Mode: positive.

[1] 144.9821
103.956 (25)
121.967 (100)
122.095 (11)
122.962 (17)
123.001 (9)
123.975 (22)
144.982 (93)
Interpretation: Ion formula probably C5H2N2NaS+. A better scan would help confirm this. Some main peaks are unassigned, so the spectrum may be mixed. Eluted at 9.6 min.

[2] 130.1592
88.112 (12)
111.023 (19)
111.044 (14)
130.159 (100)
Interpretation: Ion formula probably C8H20N+. Eluted at 9.8 min.

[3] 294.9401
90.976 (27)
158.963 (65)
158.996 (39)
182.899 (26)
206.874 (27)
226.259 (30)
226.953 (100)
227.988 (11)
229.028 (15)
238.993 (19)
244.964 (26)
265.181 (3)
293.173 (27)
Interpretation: Likely inorganic or metal-containing ion. A better scan would help confirm this. Estimated probability 0.78. Eluted at 9.8 min.

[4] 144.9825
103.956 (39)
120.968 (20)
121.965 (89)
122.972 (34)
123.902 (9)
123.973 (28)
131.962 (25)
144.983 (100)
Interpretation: Ion formula probably C5H2N2NaS+. A better scan would help confirm this. Some main peaks are unassigned, so the spectrum may be mixed. Eluted at 9.8 min.

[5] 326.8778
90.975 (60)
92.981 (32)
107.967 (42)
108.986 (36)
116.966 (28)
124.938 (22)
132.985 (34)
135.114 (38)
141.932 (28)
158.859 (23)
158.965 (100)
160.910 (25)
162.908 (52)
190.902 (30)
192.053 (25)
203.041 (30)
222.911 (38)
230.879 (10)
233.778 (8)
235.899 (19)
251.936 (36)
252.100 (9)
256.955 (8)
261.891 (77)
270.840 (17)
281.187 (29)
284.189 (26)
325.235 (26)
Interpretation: Likely inorganic or metal-containing ion. A better scan would help confirm this. Estimated probability 0.76. Eluted at 9.7 min.

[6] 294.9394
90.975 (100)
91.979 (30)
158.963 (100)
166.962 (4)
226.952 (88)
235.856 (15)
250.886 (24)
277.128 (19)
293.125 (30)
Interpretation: Likely salt cluster ion: C4O4F6Na3+. Estimated probability 0.97. Eluted at 9.7 min.

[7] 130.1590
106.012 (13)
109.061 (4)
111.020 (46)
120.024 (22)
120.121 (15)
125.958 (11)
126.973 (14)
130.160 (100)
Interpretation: Ion formula probably C8H20N+. A better scan would help confirm this. Some main peaks are unassigned, so the spectrum may be mixed. Eluted at 9.6 min.

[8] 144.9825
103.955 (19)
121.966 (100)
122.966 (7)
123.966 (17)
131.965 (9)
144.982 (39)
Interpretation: Likely inorganic or metal-containing ion. Estimated probability 0.80. Eluted at 9.9 min.

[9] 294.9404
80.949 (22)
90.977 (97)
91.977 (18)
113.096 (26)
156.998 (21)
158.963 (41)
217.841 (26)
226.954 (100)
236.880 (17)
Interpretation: Likely salt cluster ion: C4O4F6Na3+. Estimated probability 0.97. Eluted at 9.7 min.

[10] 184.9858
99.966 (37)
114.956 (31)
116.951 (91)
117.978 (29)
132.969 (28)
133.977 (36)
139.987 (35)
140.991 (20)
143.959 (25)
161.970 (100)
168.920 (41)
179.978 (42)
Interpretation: Likely inorganic or metal-containing ion. A better scan would help confirm this. Estimated probability 0.78. Eluted at 9.8 min.

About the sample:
Organism: Homo sapiens
Instrument: maXis
Run details: treatment: personal products resumed; method: C18 positive ESI, maXis Q-TOF; clinical group: healthy; time: week 9; material: skin swab, Arm
Data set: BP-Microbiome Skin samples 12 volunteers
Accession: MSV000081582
